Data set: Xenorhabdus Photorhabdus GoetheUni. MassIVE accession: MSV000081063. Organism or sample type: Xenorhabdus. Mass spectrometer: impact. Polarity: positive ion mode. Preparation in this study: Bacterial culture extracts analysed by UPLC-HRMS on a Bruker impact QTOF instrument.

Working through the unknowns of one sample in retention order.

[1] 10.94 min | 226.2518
+++ (>40%): m/z 226.252 [C15H32N+ precursor]
++ (10-40%): m/z 97.099 [C7H13+]
+ (<10%): m/z 95.047, 95.084 [C7H11+], 97.966, 97.990, 98.102, 99.114, 102.089, 105.932, 111.116 [C8H15+], 114.089, 117.057, 118.066, 118.959, 130.066, 130.120, 143.959, 144.080, 158.098, 166.115, 207.028
Annotation: Tentative composition C15H32N+. May be an in-source fragment. Confidence 0.60.

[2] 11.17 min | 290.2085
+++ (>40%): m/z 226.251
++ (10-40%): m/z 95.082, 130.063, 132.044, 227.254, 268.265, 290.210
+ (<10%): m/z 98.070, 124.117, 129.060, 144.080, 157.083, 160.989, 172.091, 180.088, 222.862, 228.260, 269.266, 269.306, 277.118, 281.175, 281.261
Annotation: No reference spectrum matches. No formula scored well.

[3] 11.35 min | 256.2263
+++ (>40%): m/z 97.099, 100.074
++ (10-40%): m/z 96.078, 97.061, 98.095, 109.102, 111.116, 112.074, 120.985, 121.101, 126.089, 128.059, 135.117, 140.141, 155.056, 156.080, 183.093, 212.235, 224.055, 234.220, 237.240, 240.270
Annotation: Tentative composition C15H30NO2+.
